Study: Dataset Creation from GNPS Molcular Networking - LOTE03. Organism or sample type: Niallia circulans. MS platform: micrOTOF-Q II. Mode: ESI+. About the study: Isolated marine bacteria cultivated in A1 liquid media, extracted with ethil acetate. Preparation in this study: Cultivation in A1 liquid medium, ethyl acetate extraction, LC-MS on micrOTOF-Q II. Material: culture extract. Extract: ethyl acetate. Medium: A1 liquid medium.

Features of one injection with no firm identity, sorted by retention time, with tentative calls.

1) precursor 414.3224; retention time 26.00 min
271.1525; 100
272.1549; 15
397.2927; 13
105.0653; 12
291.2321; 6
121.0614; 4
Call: Likely formula C23H40O5 ([M+NH4]+, ion C23H44NO5+). A better scan would help confirm this.
Possible structures for C23H40O5 [M+NH4]+ (probability): CCCCCCC(C)(C)c1ccc(OCCOCCOCCOCCO)cc1, p=0.39; nonoxynol 4, CCCCCCCCCc1ccc(OCCOCCOCCOCCO)cc1, p=0.09; not listed, p=0.52
Peak assignments: m/z 271.1525 C14H23O5+; m/z 397.2927 C23H41O5+

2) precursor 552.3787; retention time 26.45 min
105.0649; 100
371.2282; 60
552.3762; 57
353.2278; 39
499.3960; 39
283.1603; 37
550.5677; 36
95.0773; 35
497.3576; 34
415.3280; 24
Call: Small ions: 105.0649 C3H9N2O2+.

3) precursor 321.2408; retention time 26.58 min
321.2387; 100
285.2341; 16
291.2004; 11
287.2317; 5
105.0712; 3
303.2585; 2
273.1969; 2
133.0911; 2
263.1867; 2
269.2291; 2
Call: Small ions: 105.0712 C8H9+.

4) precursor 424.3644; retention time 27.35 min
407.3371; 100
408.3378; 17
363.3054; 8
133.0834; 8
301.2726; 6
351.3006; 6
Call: [M+NH4]+ of C22H46O6; a weak lead is Laureth-5, CCCCCCCCCCCCOCCOCCOCCOCCOCCO or something close to it. Likely class: Organooxygen compounds.
Possible structures for C22H46O6 [M+NH4]+ (probability): Laureth-5, CCCCCCCCCCCCOCCOCCOCCOCCOCCO, p=0.65; CC(C)CCCCCCCCCOCCOCCOCCOCCOCCO, p=0.04; CCCCCC(C)CCCCCOCCOCCOCCOCCOCCO, p=0.03; CCCCCCC(C)CCCCOCCOCCOCCOCCOCCO, p=0.03; not listed, p=0.25
Peak assignments: m/z 407.3371 C22H47O6+

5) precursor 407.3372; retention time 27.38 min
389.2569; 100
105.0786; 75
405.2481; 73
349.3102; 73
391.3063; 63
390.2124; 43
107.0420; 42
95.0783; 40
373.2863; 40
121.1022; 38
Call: Composition C22H47O6+; not identified further. Another ion of the same compound would help confirm this. Much of the strong signal is not assigned to this ion.

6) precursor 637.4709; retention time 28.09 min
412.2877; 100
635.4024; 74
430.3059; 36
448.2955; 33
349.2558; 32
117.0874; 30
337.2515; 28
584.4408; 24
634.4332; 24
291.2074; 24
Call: Unassigned.

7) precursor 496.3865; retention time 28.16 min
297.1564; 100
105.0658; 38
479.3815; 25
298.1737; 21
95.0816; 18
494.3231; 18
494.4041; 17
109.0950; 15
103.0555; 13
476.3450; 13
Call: Small ions: 103.0555 C8H7+.

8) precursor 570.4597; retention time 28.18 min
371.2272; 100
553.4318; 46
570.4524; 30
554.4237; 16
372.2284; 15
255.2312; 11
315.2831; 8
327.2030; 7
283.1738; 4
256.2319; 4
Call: Best ion formula, uncertain: C29H64NO9+.
Possible structures for C29H60O9 [M+NH4]+ (probability): CCCCCCCCCCCC(C)OCCOCCOCCOCCOCCOCCOCCOCCO, p=0.25; CCCCCCCCCCC(CC)OCCOCCOCCOCCOCCOCCOCCOCCO (in silico), p=0.03; not listed, p=0.72
Peak assignments: m/z 255.2312 C16H31O2+; m/z 283.1738 C12H27O7+; m/z 327.2030 C14H31O8+; m/z 371.2272 C16H35O9+; m/z 553.4318 C29H61O9+; m/z 554.4237 C28H60NO9+; m/z 570.4524 C29H64NO9+ (precursor)

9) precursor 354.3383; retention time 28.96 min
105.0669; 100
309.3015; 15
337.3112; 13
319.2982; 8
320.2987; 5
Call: Best ion formula, uncertain: C22H44NO2+. Much of the strong signal is not assigned to this ion.

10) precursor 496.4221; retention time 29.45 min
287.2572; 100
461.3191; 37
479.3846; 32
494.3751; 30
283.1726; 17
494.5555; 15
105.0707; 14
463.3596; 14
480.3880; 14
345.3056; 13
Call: Small ions: 105.0707 C8H9+.

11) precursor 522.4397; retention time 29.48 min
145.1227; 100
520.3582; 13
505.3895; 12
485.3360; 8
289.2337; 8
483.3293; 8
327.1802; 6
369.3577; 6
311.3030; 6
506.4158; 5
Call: Tentatively 1,6,11,16,21,26,31-heptaoxacyclopentatriacontane, C1CCOCCCCOCCCCOCCCCOCCCCOCCCCOCCCCOC1 (C28H56O7, [M+NH4]+). A better scan would help confirm this.
Possible structures for C28H56O7 [M+NH4]+ (probability): 1,6,11,16,21,26,31-heptaoxacyclopentatriacontane, C1CCOCCCCOCCCCOCCCCOCCCCOCCCCOCCCCOC1, p=0.54; not listed, p=0.46
Peak assignments: m/z 145.1227 C8H17O2+

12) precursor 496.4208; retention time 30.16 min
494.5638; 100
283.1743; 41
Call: Likely formula C26H54O7 ([M+NH4]+, ion C26H58NO7+). Much of the strong signal is not assigned to this ion.

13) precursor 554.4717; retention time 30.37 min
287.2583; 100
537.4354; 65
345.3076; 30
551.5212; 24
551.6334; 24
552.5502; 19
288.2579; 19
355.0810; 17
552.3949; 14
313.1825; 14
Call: No annotation.

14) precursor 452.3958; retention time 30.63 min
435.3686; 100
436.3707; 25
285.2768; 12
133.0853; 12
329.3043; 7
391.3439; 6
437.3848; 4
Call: Likely formula C24H50O6 ([M+NH4]+, ion C24H54NO6+). Likely class: Organooxygen compounds. A better scan would help confirm this.
Possible structures for C24H50O6 [M+NH4]+ (probability): CCCCCCCCCCCCCCOCCOCCOCCOCCOCCO, p=0.35; not listed, p=0.65
Peak assignments: m/z 391.3439 C22H47O5+; m/z 435.3686 C24H51O6+

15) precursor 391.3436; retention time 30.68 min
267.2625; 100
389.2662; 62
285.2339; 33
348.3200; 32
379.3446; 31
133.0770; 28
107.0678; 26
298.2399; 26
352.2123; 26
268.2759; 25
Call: Best ion formula, uncertain: C22H47O5+. Another ion of the same compound would help confirm this. Much of the strong signal is not assigned to this ion.

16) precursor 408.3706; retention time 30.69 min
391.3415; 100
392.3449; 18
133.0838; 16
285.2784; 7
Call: [M+NH4]+ of C22H46O5; a weak lead is 2-[2-[2-(2-tetradecoxyethoxy)ethoxy]ethoxy]ethanol, CCCCCCCCCCCCCCOCCOCCOCCOCCO or something close to it. Likely class: Organooxygen compounds.
Possible structures for C22H46O5 [M+NH4]+ (probability): 2-[2-[2-(2-tetradecoxyethoxy)ethoxy]ethoxy]ethanol, CCCCCCCCCCCCCCOCCOCCOCCOCCO, p=0.60; not listed, p=0.40
Peak assignments: m/z 391.3415 C22H47O5+

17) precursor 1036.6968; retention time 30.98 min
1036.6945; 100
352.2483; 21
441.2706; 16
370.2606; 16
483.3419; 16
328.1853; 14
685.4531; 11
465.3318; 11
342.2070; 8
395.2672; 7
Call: [M+H]+ of C53H93N7O13; a weak lead is Pumilacidin B, CC(C)CCCCCCCCCC1CC(=O)NC(CCC(=O)O)C(=O)NC(CC(C)C)C(=O)NC(CC(C)C)C(=O)NC(CC(C)C)C(=O)NC(CC(=O)O)C(=O)NC(CC(C)C)C(=O)NC(C(C)C)C(=O)O1 or something close to it.
Peak assignments: m/z 342.2070 C21H28NO3+; m/z 1036.6945 C53H94N7O13+ (precursor)

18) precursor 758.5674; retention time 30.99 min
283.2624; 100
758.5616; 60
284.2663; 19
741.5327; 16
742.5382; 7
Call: [M+NH4]+ of C38H76O13; a weak lead is CCCCCCCCCCCCCCCC(=O)OCCOCCOCCOCCOCCOCCOCCOCCOCCOCCOCCO or something close to it.
Possible structures for C38H76O13 [M+NH4]+ (probability): CCCCCCCCCCCCCCCC(=O)OCCOCCOCCOCCOCCOCCOCCOCCOCCOCCOCCO, p=0.69; not listed, p=0.31
Peak assignments: m/z 283.2624 C18H35O2+; m/z 741.5327 C38H77O13+; m/z 758.5616 C38H80NO13+ (precursor)

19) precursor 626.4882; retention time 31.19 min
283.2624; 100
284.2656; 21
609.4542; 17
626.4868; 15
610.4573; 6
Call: [M+NH4]+ of C32H64O10; probably CCCCCCCCCCCCCCCC(=O)OCCOCCOCCOCCOCCOCCOCCOCCO or a near isomer.
Possible structures for C32H64O10 [M+NH4]+ (probability): CCCCCCCCCCCCCCCC(=O)OCCOCCOCCOCCOCCOCCOCCOCCO, p=0.73; not listed, p=0.27
Peak assignments: m/z 283.2624 C18H35O2+; m/z 609.4542 C32H65O10+; m/z 626.4868 C32H68NO10+ (precursor)

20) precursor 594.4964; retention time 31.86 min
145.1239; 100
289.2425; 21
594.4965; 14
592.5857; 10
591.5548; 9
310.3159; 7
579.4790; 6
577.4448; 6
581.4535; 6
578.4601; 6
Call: Best ion formula, uncertain: C32H68NO8+. Much of the strong signal is not assigned to this ion.

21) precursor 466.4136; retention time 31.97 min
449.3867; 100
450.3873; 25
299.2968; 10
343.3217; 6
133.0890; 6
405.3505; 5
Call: Ranked ion formulas (unconfirmed): C31H52N3+ 0.71. The first would be C31H51N3 as [M+H]+. Assuming C31H52N3+: main product ions: 449.3867 C31H49N2+, 405.3505 C30H45+. Neutral losses: NH3 to 449.3867.

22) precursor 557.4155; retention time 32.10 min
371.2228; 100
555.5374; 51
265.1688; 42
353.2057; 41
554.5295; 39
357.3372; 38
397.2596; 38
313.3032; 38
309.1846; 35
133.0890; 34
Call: Unknown.

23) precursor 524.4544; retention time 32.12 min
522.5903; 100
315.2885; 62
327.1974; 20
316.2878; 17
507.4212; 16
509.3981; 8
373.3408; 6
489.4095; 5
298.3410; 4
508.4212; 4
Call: Best ion formula, uncertain: C28H62NO7+. Much of the strong signal is not assigned to this ion.

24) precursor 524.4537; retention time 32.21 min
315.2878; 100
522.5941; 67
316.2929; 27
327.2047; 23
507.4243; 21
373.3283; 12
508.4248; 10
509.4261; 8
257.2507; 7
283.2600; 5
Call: Best ion formula, uncertain: C28H62NO7+. Much of the strong signal is not assigned to this ion.

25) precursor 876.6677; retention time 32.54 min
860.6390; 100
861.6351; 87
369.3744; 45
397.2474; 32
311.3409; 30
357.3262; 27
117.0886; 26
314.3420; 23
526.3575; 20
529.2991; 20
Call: Unknown.

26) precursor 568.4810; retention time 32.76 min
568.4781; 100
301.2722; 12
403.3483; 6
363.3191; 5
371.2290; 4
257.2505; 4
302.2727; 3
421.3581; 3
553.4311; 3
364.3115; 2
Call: Best ion formula, uncertain: C30H66NO8+. A better scan would help confirm this.

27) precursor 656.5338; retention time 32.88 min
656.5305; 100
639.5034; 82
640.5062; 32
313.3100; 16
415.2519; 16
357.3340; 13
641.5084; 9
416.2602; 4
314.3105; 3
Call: [M+NH4]+ of C34H70O10; a weak lead is CCCCCCCCCCCCCCCCOCCOCCOCCOCCOCCOCCOCCOCCOCCO or something close to it. Likely class: Organooxygen compounds.
Possible structures for C34H70O10 [M+NH4]+ (probability): CCCCCCCCCCCCCCCCOCCOCCOCCOCCOCCOCCOCCOCCOCCO, p=0.52; not listed, p=0.48
Peak assignments: m/z 313.3100 C20H41O2+; m/z 357.3340 C22H45O3+; m/z 415.2519 C18H39O10+; m/z 639.5034 C34H71O10+; m/z 656.5305 C34H74NO10+ (precursor)

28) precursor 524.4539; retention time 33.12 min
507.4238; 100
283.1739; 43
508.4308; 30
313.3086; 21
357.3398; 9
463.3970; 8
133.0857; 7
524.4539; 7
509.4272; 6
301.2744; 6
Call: [M+NH4]+ of C28H58O7; a weak lead is CCCCCCCCCCCCCCCCOCCOCCOCCOCCOCCOCCO or something close to it.
Possible structures for C28H58O7 [M+NH4]+ (probability): CCCCCCCCCCCCCCCCOCCOCCOCCOCCOCCOCCO, p=0.52; not listed, p=0.48
Peak assignments: m/z 283.1739 C12H27O7+; m/z 463.3970 C26H55O6+; m/z 507.4238 C28H59O7+; m/z 524.4539 C28H62NO7+ (precursor)

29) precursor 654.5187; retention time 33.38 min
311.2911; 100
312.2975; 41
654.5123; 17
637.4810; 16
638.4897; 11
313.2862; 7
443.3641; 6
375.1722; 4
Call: Best ion formula, uncertain: C34H72NO10+. A better scan would help confirm this. Much of the strong signal is not assigned to this ion.

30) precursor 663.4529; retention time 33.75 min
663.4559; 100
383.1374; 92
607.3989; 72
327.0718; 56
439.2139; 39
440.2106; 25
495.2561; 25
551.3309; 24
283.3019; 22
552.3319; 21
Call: Best ion formula, uncertain: C42H64O4P+. Another ion of the same compound would help confirm this.

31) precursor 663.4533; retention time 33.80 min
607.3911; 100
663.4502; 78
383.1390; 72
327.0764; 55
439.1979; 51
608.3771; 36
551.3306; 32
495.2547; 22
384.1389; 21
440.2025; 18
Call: Likely formula C42H63O4P ([M+H]+, ion C42H64O4P+). Likely class: Organic phosphoric acids and derivatives.
Possible structures for C42H63O4P [M+H]+ (probability): Tris(2,4-di-tert-butylphenyl)phosphate, CC(C)(C)c1ccc(OP(=O)(Oc2ccc(C(C)(C)C)cc2C(C)(C)C)Oc2ccc(C(C)(C)C)cc2C(C)(C)C)c(C(C)(C)C)c1, p=0.16; not listed, p=0.84
Peak assignments: m/z 327.0764 C18H16O4P+; m/z 383.1390 C22H24O4P+; m/z 551.3306 C34H48O4P+; m/z 607.3911 C38H56O4P+; m/z 663.4502 C42H64O4P+ (precursor)

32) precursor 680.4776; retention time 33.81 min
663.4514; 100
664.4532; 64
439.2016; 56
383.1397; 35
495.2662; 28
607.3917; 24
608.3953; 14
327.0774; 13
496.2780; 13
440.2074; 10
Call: Best ion formula, uncertain: C42H67NO4P+. Likely class: Organic phosphoric acids and derivatives.
Peak assignments: m/z 327.0774 C18H16O4P+; m/z 383.1397 C22H24O4P+; m/z 439.2016 C26H32O4P+; m/z 495.2662 C30H40O4P+; m/z 607.3917 C38H56O4P+; m/z 663.4514 C42H64O4P+; m/z 664.4532 C41H63NO4P+

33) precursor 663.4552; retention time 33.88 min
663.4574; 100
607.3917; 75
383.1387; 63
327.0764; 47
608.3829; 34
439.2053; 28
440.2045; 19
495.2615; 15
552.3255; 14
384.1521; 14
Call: [M+H]+ of C42H63O4P, probably Tris(2,4-di-tert-butylphenyl)phosphate, CC(C)(C)c1ccc(OP(=O)(Oc2ccc(C(C)(C)C)cc2C(C)(C)C)Oc2ccc(C(C)(C)C)cc2C(C)(C)C)c(C(C)(C)C)c1. Likely class: Organic phosphoric acids and derivatives.
Possible structures for C42H63O4P [M+H]+ (probability): Tris(2,4-di-tert-butylphenyl)phosphate, CC(C)(C)c1ccc(OP(=O)(Oc2ccc(C(C)(C)C)cc2C(C)(C)C)Oc2ccc(C(C)(C)C)cc2C(C)(C)C)c(C(C)(C)C)c1, p=0.71; not listed, p=0.29
Peak assignments: m/z 327.0764 C18H16O4P+; m/z 383.1387 C22H24O4P+; m/z 439.2053 C26H32O4P+; m/z 607.3917 C38H56O4P+; m/z 663.4574 C42H64O4P+ (precursor)

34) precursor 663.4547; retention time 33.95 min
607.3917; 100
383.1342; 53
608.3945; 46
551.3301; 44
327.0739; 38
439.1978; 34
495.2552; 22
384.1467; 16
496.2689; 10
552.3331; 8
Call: Best ion formula, uncertain: C42H64O4P+. A better scan would help confirm this.
